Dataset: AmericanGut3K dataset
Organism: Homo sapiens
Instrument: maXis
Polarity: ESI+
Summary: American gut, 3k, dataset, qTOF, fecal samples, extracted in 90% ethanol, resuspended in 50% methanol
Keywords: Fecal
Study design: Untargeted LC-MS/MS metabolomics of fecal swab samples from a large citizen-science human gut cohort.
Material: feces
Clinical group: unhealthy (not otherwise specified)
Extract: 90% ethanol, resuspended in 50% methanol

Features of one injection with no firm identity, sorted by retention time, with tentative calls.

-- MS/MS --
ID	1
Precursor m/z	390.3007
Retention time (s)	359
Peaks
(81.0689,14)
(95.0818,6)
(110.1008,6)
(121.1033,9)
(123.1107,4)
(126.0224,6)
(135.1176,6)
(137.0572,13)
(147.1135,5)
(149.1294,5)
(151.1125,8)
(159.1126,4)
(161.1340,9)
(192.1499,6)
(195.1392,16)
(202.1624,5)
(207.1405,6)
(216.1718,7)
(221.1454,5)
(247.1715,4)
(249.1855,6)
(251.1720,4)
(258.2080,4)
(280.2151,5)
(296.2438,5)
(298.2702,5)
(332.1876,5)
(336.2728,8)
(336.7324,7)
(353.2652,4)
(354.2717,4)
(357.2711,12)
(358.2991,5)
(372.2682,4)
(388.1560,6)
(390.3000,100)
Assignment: Composition C24H40NO3+; not identified further.

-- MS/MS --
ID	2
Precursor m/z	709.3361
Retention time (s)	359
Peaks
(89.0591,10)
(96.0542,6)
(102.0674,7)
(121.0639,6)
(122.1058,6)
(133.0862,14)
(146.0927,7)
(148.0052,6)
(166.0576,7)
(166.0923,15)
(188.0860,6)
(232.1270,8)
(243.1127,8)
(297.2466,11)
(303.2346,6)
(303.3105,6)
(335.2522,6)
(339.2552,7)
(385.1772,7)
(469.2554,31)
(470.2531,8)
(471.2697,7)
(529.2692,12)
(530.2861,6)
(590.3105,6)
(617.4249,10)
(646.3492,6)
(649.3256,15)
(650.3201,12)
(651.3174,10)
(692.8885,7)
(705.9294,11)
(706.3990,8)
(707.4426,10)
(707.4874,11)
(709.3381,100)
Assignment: Tentative composition C34H54NaO14+. A better scan would help confirm this.

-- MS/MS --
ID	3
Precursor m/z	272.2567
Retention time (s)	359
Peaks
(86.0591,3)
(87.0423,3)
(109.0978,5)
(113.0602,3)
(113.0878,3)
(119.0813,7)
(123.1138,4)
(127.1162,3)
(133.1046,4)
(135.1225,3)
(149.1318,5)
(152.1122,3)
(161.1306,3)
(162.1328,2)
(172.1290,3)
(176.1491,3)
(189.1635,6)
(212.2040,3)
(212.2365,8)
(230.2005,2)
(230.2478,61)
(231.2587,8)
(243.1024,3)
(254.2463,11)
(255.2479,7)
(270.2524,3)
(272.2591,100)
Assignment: Composition C16H34NO2+; not identified further. A better scan would help confirm this.
Ranked candidates for C16H33NO2 [M+H]+: N-dodecyl-N-(2-hydroxyethyl)acetamide, CCCCCCCCCCCCN(CCO)C(C)=O: 0.12 | none of these: 0.88
Fragment ions: 86.0591 C4H8NO+ loss of C12H26O | 113.0602 C6H9O2+ loss of C10H25N | 149.1318 C11H17+ loss of C5H17NO2 | 212.2365 C14H30N+ loss of C2H4O2 | 230.2478 C14H32NO+ loss of C2H2O | 254.2463 C16H32NO+ loss of H2O | 272.2591 C16H34NO2+ (precursor)

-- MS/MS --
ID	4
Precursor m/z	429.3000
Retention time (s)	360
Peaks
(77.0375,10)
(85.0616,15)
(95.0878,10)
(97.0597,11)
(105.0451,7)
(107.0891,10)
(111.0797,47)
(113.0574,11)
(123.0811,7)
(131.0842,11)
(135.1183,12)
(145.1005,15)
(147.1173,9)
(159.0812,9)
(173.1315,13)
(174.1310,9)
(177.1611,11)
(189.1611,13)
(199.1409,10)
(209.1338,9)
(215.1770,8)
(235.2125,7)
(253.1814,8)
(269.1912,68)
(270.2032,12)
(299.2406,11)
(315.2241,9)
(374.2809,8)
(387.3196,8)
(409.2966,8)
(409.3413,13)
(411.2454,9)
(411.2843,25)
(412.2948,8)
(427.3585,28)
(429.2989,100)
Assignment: Composition C27H41O4+; not identified further.

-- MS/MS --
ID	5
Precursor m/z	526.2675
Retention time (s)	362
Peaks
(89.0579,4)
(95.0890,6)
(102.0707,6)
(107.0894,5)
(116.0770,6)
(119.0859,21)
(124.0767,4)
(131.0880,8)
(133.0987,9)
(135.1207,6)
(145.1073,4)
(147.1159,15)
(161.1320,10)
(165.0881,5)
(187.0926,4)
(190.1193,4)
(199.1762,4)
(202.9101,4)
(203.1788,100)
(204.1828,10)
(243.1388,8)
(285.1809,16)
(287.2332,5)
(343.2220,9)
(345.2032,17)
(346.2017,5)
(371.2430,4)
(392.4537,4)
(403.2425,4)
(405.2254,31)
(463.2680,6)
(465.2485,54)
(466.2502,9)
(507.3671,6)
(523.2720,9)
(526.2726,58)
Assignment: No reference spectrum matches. No formula scored well. Fragments with one fitting formula: 161.1320 C12H17+, 147.1159 C11H15+, 119.0859 C9H11+.

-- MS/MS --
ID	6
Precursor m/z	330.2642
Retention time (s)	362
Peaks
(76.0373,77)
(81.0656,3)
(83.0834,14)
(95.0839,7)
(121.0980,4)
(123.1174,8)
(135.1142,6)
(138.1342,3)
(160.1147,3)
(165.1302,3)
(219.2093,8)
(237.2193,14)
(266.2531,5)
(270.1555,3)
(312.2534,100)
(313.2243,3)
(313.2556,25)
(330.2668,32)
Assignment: Composition C18H36NO4+; not identified further. A better scan would help confirm this.

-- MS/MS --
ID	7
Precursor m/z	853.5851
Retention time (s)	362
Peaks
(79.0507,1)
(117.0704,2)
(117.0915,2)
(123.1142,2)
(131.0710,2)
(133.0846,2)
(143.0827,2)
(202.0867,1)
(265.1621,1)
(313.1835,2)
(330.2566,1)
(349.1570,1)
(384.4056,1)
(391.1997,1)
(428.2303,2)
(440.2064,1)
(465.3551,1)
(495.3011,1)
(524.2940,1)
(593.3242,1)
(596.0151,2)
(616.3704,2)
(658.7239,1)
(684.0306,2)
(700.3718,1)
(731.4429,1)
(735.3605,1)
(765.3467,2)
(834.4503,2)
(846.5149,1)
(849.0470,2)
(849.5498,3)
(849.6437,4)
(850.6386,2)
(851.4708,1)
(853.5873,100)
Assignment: Tentative composition C42H86NaO15+. Another ion of the same compound would help confirm this.

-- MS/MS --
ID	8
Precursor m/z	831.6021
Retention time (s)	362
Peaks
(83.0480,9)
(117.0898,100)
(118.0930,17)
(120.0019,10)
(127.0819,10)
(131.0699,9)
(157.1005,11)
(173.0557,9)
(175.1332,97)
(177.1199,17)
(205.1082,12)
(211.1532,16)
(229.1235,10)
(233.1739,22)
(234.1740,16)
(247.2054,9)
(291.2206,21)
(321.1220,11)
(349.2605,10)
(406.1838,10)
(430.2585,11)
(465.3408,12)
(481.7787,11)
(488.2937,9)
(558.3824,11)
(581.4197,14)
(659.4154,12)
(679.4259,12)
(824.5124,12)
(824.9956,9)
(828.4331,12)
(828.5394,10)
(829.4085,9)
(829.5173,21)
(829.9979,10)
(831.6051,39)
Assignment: [M+H]+ of C42H86O15, probably CC(O)COC(C)COC(C)COC(C)COC(C)COC(C)COC(C)COC(C)COC(C)COC(C)COC(C)COC(C)COC(C)COC(C)CO. Likely class: Organooxygen compounds. A better scan would help confirm this.
Ranked candidates for C42H86O15 [M+H]+: CC(O)COC(C)COC(C)COC(C)COC(C)COC(C)COC(C)COC(C)COC(C)COC(C)COC(C)COC(C)COC(C)COC(C)CO: 0.71 | none of these: 0.29
Fragment ions: 83.0480 C5H7O+ | 117.0898 C6H13O2+ | 131.0699 C6H11O3+ | 157.1005 C12H13+ | 175.1332 C9H19O3+ | 233.1739 C12H25O4+ | 247.2054 C17H27O+ | 465.3408 C24H49O8+ | 831.6051 C42H87O15+ (precursor)

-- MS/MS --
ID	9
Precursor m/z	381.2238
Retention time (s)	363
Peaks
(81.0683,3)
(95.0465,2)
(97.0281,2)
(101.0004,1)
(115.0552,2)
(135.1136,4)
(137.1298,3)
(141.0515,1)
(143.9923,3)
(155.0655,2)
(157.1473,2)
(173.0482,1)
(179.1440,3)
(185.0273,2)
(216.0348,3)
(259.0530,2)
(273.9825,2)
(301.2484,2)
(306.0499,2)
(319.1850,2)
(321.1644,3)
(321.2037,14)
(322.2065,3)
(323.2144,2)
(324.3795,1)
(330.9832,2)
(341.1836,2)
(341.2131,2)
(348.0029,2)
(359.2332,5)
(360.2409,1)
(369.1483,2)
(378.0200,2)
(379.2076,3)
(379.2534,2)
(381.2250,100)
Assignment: Tentative composition C19H34NaO6+.

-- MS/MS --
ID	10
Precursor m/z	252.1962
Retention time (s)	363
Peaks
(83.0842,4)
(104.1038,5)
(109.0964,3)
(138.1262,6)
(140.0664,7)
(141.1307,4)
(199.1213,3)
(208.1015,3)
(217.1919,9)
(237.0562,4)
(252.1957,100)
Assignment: Tentative composition C15H26NO2+.

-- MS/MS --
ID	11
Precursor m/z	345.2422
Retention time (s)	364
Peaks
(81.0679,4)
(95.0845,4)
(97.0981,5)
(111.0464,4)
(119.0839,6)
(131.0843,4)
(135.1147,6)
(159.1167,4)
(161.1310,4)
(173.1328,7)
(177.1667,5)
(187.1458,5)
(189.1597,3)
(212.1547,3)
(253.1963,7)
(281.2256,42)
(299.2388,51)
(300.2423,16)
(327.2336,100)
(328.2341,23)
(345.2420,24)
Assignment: Composition C22H33O3+; not identified further. A better scan would help confirm this.

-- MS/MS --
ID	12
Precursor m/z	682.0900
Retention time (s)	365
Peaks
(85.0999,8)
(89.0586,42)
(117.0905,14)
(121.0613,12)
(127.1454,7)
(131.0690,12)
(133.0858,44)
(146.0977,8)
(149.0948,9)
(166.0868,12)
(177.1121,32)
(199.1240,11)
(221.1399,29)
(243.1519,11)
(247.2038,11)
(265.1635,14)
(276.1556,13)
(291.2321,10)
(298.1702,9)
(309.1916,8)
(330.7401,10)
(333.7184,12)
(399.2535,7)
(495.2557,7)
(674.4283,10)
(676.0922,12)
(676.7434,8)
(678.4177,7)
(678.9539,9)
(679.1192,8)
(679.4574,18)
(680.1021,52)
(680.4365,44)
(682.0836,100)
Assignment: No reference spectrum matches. No formula scored well. Fragments with one fitting formula: 166.0868 C9H12NO2+, 89.0586 C4H9O2+.

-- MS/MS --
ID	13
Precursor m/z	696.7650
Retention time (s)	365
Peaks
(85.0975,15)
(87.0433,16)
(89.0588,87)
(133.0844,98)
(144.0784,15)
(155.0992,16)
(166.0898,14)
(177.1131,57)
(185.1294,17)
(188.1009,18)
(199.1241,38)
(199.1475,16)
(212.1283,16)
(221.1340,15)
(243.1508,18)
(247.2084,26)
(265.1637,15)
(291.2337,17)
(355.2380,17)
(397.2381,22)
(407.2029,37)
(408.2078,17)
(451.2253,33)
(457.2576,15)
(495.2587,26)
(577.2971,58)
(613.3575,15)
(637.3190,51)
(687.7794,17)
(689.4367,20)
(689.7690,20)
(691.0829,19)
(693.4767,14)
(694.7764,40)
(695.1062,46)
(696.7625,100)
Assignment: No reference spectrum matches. No formula scored well. Fragments with one fitting formula: 89.0588 C4H9O2+, 87.0433 C4H7O2+.

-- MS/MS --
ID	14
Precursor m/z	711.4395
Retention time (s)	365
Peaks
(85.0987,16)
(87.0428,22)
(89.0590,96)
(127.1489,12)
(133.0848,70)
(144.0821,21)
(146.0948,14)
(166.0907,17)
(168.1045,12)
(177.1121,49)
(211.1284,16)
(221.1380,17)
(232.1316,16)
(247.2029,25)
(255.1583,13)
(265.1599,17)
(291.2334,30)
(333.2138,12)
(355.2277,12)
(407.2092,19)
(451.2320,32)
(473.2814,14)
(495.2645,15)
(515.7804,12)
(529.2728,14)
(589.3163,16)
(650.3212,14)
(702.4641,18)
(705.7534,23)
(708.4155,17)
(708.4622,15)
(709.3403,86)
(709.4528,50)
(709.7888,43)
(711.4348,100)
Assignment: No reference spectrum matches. No formula scored well. Fragments with one fitting formula: 127.1489 C9H19+, 89.0590 C4H9O2+, 87.0428 C4H7O2+.

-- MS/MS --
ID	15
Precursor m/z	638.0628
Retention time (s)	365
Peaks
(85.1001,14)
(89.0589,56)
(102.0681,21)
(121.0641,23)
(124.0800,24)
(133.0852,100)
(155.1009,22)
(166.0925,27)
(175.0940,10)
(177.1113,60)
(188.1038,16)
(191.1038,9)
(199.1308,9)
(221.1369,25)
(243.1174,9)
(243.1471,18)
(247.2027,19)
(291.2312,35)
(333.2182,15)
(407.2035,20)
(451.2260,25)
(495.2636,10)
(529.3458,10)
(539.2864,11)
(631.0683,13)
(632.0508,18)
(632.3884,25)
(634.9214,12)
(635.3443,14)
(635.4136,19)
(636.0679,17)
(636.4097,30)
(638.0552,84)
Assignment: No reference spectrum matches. No formula scored well. Fragments with one fitting formula: 89.0589 C4H9O2+, 85.1001 C6H13+.

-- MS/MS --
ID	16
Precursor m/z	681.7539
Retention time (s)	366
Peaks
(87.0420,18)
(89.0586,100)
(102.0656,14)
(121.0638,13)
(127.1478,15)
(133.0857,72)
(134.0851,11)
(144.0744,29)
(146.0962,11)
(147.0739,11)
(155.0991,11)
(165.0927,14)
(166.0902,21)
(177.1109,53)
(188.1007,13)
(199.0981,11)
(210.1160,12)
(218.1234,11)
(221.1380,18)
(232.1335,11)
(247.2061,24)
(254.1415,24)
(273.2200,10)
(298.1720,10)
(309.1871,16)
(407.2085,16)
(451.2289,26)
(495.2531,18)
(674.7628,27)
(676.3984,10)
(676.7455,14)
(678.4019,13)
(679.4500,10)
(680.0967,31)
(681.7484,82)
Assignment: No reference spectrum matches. No formula scored well. Fragments with one fitting formula: 146.0962 C10H12N+, 127.1478 C9H19+, 102.0656 C3H8N3O+, 89.0586 C4H9O2+.
